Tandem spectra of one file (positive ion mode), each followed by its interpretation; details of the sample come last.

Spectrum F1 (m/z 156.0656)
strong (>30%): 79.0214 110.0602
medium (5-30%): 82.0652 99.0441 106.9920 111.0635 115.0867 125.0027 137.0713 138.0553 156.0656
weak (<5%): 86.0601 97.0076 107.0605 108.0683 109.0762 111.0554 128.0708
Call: C7H10NO3+; most likely C7H9NO3 as [M+H]+. No structure assigned. Eluted at 23 s.
Peak formulas, by exact mass: 156.0656 precursor; 138.0553 C7H8NO2+ (H2O lost); 110.0602 C6H8NO+ (CH2O2 lost); 99.0441 C5H7O2+ (C2H3NO lost); 82.0652 C5H8N+ (C2H2O3 lost)

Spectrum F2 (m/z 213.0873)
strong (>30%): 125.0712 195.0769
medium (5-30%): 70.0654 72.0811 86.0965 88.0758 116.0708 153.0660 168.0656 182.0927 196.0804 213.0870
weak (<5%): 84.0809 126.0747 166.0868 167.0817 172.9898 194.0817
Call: [M+H]+ of C9H12N2O4; a weak lead is O=C(O)CC1NC(=O)C2CCCN2C1=O or something close to it. Eluted at 26 s.
Peak formulas, by exact mass: 213.0870 precursor; 195.0769 C9H11N2O3+ (H2O lost); 168.0656 C8H10NO3+ (CH3NO lost); 167.0817 C8H11N2O2+ (CH2O2 lost); 153.0660 C7H9N2O2+ (C2H4O2 lost); 125.0712 C6H9N2O+ (C3H4O3 lost); 116.0708 C5H10NO2+ (C4H3NO2 lost); 88.0758 C4H10NO+ (C5H3NO3 lost); 84.0809 C5H10N+ (C4H3NO4 lost); 72.0811 C4H10N+ (C5H3NO4 lost); 70.0654 C4H8N+ (C5H5NO4 lost)
Possible structures for C9H12N2O4 [M+H]+ (probability): O=C(O)CC1NC(=O)C2CCCN2C1=O: 0.53; none of these: 0.47

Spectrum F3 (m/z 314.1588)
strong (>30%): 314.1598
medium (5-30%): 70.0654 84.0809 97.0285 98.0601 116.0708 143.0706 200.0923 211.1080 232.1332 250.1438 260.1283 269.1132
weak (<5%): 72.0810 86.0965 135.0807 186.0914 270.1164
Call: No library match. No formula scored well. Precursor loses 3 H2O to 260.1283, CH2O2 + H2O to 250.1438. Fragments with one fitting formula: 143.0706 C7H11O3+, 135.0807 C9H11O+, 116.0708 C5H10NO2+, 98.0601 C5H8NO+, 97.0285 C5H5O2+, 86.0965 C5H12N+, 84.0809 C5H10N+, 72.0810 C4H10N+, 70.0654 C4H8N+. Often a marker: 86.0965 (leucine or isoleucine immonium), 84.0809 (lysine or pipecolate immonium), 70.0654 (proline immonium); isomers are possible. Eluted at 30 s.

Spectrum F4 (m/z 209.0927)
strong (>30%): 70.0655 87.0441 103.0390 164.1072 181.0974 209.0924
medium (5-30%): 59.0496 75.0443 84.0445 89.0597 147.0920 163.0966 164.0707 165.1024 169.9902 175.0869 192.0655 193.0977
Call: Tentative composition C10H13N2O3+. Eluted at 34 s.
Peak formulas, by exact mass: 209.0924 precursor; 192.0655 C10H10NO3+ (NH3 lost); 181.0974 C9H13N2O2+ (CO lost); 165.1024 C9H13N2O+ (CO2 lost); 164.0707 C9H10NO2+ (CH3NO lost); 147.0920 C9H11N2+ (CH2O3 lost); 103.0390 C4H7O3+ (C6H6N2 lost); 89.0597 C4H9O2+ (C6H4N2O lost); 87.0441 C4H7O2+ (C6H6N2O lost); 84.0445 C4H6NO+ (C6H7NO2 lost); 75.0443 C3H7O2+ (C7H6N2O lost); 70.0655 C4H8N+ (C6H5NO3 lost); 59.0496 C3H7O+ (C7H6N2O2 lost)

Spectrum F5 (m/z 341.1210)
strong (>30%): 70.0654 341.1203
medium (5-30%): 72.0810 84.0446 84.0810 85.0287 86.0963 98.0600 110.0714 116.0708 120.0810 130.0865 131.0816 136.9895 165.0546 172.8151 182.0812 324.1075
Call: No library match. Ranked ion formulas (unconfirmed): C12H17N6O6+ 0.50. Fragments with one fitting formula: 131.0816 C5H11N2O2+, 130.0865 C6H12NO2+, 120.0810 C8H10N+, 116.0708 C5H10NO2+, 110.0714 C5H8N3+, 98.0600 C5H8NO+, 86.0963 C5H12N+, 85.0287 C4H5O2+, 84.0810 C5H10N+, 84.0446 C4H6NO+, 72.0810 C4H10N+, 70.0654 C4H8N+. Often a marker: 120.0810 (phenylalanine immonium), 110.0714 (histidine immonium), 86.0963 (leucine or isoleucine immonium); isomers are possible. Eluted at 34 s.

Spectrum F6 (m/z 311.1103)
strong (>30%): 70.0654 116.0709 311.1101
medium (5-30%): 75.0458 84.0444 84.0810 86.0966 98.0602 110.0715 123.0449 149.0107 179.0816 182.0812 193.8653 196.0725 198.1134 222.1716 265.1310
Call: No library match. Ranked ion formulas (unconfirmed): C11H15N6O5+ 0.22. Fragments with one fitting formula: 116.0709 C5H10NO2+, 110.0715 C5H8N3+, 98.0602 C5H8NO+, 86.0966 C5H12N+, 84.0810 C5H10N+, 84.0444 C4H6NO+, 70.0654 C4H8N+. Often a marker: 70.0654 (proline immonium); isomers are possible. Eluted at 34 s.

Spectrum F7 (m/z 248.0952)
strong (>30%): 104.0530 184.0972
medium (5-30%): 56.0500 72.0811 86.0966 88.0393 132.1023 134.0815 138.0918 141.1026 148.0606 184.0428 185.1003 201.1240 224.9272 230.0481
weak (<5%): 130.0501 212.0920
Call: C10H18NO4S+; most likely C10H17NO4S as [M+H]+. No structure assigned. Eluted at 39 s.
Peak formulas, by exact mass: 212.0920 C10H14NO4+ (H4S lost); 184.0972 C9H14NO3+ (CH4OS lost); 184.0428 C8H10NO2S+ (C2H8O2 lost); 148.0606 C5H10NO4+ (C5H8S lost); 138.0918 C8H12NO+ (C2H6O3S lost); 134.0815 C5H12NO3+ (C5H6OS lost); 132.1023 C6H14NO2+ (C4H4O2S lost); 130.0501 C5H8NO3+ (C5H10OS lost); 104.0530 C4H10NS+ (C6H8O4 lost); 88.0393 C3H6NO2+ (C7H12O2S lost); 86.0966 C5H12N+ (C5H6O4S lost); 72.0811 C4H10N+ (C6H8O4S lost); 56.0500 C3H6N+ (C7H12O4S lost)

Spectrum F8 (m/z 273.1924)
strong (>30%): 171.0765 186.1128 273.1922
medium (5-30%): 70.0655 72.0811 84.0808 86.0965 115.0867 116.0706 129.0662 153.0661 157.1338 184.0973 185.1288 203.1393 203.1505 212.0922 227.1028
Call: C12H25N4O3+; most likely C12H24N4O3 as [M+H]+. No structure assigned. Eluted at 40 s.
Peak formulas, by exact mass: 273.1922 precursor; 203.1505 C8H19N4O2+ (C4H6O lost); 203.1393 C9H19N2O3+ (C3H6N2 lost); 186.1128 C9H16NO3+ (C3H9N3 lost); 185.1288 C9H17N2O2+ (C3H8N2O lost); 184.0973 C9H14NO3+ (C3H11N3 lost); 171.0765 C7H11N2O3+ (C5H14N2 lost); 157.1338 C8H17N2O+ (C4H8N2O2 lost); 129.0662 C5H9N2O2+ (C7H16N2O lost); 116.0706 C5H10NO2+ (C7H15N3O lost); 115.0867 C5H11N2O+ (C7H14N2O2 lost); 86.0965 C5H12N+ (C7H13N3O3 lost); 84.0808 C5H10N+ (C7H15N3O3 lost); 72.0811 C4H10N+; 70.0655 C4H8N+
Possible structures for C12H24N4O3 [M+H]+ (probability): CCCC(=O)NC(CCCNC(=NC)NC)C(=O)O: 0.48; none of these: 0.52

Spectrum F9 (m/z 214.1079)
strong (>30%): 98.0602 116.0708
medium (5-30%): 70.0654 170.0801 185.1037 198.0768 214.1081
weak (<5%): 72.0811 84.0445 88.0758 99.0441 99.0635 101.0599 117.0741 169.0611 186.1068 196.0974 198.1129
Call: Tentative composition C10H16NO4+. Eluted at 41 s.
Peak formulas, by exact mass: 214.1081 precursor; 198.0768 C9H12NO4+ (CH4 lost); 116.0708 C5H10NO2+ (C5H6O2 lost); 99.0441 C5H7O2+ (C5H9NO2 lost); 98.0602 C5H8NO+ (C5H8O3 lost); 70.0654 C4H8N+ (C6H8O4 lost)

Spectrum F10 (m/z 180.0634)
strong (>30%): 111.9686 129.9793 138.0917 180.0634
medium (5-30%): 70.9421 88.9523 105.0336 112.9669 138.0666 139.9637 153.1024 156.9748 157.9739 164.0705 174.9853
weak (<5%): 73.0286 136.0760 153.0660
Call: Composition C7H11NNaO3+; not identified further. This ion alone may not settle the call. Much of the strong signal is not assigned to this ion. Eluted at 47 s.

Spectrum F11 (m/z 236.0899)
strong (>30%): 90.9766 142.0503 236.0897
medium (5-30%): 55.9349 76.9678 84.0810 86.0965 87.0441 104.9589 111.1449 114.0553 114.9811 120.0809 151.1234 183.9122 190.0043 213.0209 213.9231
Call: Tentative composition C10H15NNaO4+. This ion alone may not settle the call. Eluted at 72 s.

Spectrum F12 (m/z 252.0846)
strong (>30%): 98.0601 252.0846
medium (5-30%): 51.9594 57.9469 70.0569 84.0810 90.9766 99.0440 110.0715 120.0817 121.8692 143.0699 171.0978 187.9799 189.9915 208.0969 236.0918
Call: Composition C10H15NNaO5+; not identified further. This ion alone may not settle the call. Eluted at 74 s.

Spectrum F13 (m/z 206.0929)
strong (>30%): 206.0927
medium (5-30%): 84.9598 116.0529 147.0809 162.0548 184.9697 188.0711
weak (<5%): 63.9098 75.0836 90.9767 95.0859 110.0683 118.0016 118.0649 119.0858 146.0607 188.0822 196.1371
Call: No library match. No formula scored well. Precursor loses H2O to 188.0822. Fragments with one fitting formula: 118.0649 C8H8N+, 95.0859 C7H11+. Eluted at 77 s.

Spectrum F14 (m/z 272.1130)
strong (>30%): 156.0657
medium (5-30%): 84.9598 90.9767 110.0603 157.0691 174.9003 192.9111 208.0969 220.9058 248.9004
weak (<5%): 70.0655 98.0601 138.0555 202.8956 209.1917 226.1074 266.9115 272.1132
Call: C12H18NO6+; most likely C12H17NO6 as [M+H]+. No structure assigned. Eluted at 89 s.
Peak formulas, by exact mass: 272.1132 precursor; 208.0969 C11H14NO3+ (CH2O2 + H2O lost); 156.0657 C7H10NO3+ (C5H8O3 lost); 110.0603 C6H8NO+ (C6H10O5 lost)

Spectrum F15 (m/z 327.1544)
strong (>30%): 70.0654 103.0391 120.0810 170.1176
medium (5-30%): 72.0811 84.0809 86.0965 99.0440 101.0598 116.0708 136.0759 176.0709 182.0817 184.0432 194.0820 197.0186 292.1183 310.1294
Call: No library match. Ranked ion formulas (unconfirmed): C15H23N2O6+ 0.80. Top candidate: [M+H]+ of C15H22N2O6. Under C15H23N2O6+: peaks explained: 310.1294 C15H20NO6+, 292.1183 C15H18NO5+, 197.0186 C7H5N2O5+, 194.0820 C10H12NO3+, 182.0817 C9H12NO3+, 176.0709 C10H10NO2+, 170.1176 C9H16NO2+, 136.0759 C8H10NO+, 120.0810 C8H10N+, 116.0708 C5H10NO2+, 103.0391 C4H7O3+, 101.0598 C5H9O2+, 99.0440 C5H7O2+, 86.0965 C5H12N+, 84.0809 C5H10N+, 72.0811 C4H10N+, 70.0654 C4H8N+. Precursor loses H2O + NH3 to 292.1183. Eluted at 128 s.

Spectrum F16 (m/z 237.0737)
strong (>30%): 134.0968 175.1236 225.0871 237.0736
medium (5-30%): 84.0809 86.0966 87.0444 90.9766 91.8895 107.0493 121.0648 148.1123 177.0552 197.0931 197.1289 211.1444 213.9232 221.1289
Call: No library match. No formula scored well. Fragments with one fitting formula: 121.0648 C8H9O+, 107.0493 C7H7O+, 87.0444 C4H7O2+, 86.0966 C5H12N+, 84.0809 C5H10N+. Often a marker: 86.0966 (leucine or isoleucine immonium), 84.0809 (lysine or pipecolate immonium); isomers are possible. Eluted at 138 s.

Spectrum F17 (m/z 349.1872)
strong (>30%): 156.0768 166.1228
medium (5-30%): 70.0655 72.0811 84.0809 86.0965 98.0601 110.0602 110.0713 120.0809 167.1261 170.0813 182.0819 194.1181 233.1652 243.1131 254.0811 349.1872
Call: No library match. Ranked ion formulas (unconfirmed): C17H25N4O4+ 0.86. Top candidate: [M+H]+ of C17H24N4O4. Under C17H25N4O4+: fragment formulas: 243.1131 C14H15N2O2+, 233.1652 C14H21N2O+, 194.1181 C11H16NO2+, 182.0819 C9H12NO3+, 170.0813 C8H12NO3+, 166.1228 C10H16NO+, 156.0768 C6H10N3O2+, 120.0809 C8H10N+, 110.0713 C5H8N3+, 110.0602 C6H8NO+, 98.0601 C5H8NO+, 86.0965 C5H12N+, 84.0809 C5H10N+, 72.0811 C4H10N+, 70.0655 C4H8N+. Eluted at 142 s.

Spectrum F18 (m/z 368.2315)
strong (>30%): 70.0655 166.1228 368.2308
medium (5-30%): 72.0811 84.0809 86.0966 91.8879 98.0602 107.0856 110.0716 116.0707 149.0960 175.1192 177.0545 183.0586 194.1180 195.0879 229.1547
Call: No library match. No formula scored well. Fragments with one fitting formula: 166.1228 C10H16NO+, 149.0960 C10H13O+, 116.0707 C5H10NO2+, 110.0716 C5H8N3+, 107.0856 C8H11+, 98.0602 C5H8NO+, 86.0966 C5H12N+, 84.0809 C5H10N+, 72.0811 C4H10N+, 70.0655 C4H8N+. Often a marker: 84.0809 (lysine or pipecolate immonium), 70.0655 (proline immonium); isomers are possible. Eluted at 155 s.

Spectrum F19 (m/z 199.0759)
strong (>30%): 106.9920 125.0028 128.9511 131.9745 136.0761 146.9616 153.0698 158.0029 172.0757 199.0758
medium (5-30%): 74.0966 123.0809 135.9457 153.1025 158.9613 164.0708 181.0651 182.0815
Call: Tentative composition C13H11O2+. This spectrum alone may not be enough to confirm it. Much of the strong signal is not assigned to this ion. Eluted at 163 s.

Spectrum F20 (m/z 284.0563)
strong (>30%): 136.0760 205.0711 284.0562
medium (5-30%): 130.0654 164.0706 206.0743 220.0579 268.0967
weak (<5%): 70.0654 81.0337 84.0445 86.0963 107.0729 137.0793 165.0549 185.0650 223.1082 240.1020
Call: [M+H]+ of C10H12F3NO3S; best candidate, uncertain: Cc1c(OCC(F)(F)F)ccnc1CS(C)(=O)=O. Eluted at 164 s.
Peak formulas, by exact mass: 284.0562 precursor; 220.0579 C9H9F3NO2+ (CH4OS lost); 205.0711 C9H10F3NO+•; 164.0706 C9H10NO2+ (CH3F3OS lost); 130.0654 C9H8N+ (CH5F3O3S lost)
Possible structures for C10H12F3NO3S [M+H]+ (probability): Cc1c(OCC(F)(F)F)ccnc1CS(C)(=O)=O: 0.54; Cc1c(OCC(F)(F)F)ccnc1CS(=O)CO: 0.08; none of these: 0.38

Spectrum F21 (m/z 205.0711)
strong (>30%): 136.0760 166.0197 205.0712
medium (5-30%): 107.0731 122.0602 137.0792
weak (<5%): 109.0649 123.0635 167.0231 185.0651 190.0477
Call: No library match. No formula scored well. Fragments with one fitting formula: 136.0760 C8H10NO+, 122.0602 C7H8NO+. Often a marker: 136.0760 (tyrosine immonium); isomers are possible. Eluted at 180 s.

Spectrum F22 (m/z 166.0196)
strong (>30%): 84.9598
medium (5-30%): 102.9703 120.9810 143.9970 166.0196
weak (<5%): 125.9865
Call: Reads as inorganic or metal-containing ion. Eluted at 180 s.

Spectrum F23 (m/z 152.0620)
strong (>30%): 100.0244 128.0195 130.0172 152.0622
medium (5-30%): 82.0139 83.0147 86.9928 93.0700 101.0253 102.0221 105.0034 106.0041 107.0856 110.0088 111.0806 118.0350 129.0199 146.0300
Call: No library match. No formula scored well. Eluted at 202 s.

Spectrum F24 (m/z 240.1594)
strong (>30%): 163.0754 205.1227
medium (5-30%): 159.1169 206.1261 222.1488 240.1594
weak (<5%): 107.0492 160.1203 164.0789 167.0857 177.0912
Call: Likely 2-Hydroxyibuprofen, CC(C(=O)O)c1ccc(CC(C)(C)O)cc1 (C13H18O3, [M+NH4]+). Eluted at 203 s.
Peak formulas, by exact mass: 240.1594 precursor; 222.1488 C13H20NO2+ (H2O lost); 205.1227 C13H17O2+ (H2O + NH3 lost); 177.0912 C11H13O2+ (C2H9NO lost); 163.0754 C10H11O2+ from *Cc1ccc(C(C)C(=O)O)cc1; 159.1169 C12H15+ (CH7NO3 lost)
Possible structures for C13H18O3 [M+NH4]+ (probability): 2-Hydroxyibuprofen, CC(C(=O)O)c1ccc(CC(C)(C)O)cc1: 0.82; none of these: 0.18

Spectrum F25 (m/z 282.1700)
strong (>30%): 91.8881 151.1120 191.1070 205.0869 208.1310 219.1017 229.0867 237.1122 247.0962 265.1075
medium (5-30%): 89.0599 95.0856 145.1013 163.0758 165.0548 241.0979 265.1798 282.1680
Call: Composition C15H24NO4+; not identified further. Eluted at 209 s.
Peak formulas, by exact mass: 282.1680 precursor; 237.1122 C13H17O4+ (C2H7N lost); 219.1017 C13H15O3+ (C2H9NO lost); 205.0869 C12H13O3+ (C3H11NO lost); 191.1070 C12H15O2+ (C3H9NO2 lost); 165.0548 C9H9O3+ (C6H15NO lost); 163.0758 C10H11O2+ (C5H13NO2 lost); 151.1120 C10H15O+ (C5H9NO3 lost); 145.1013 C11H13+ (C4H11NO4 lost); 95.0856 C7H11+ (C8H13NO4 lost)
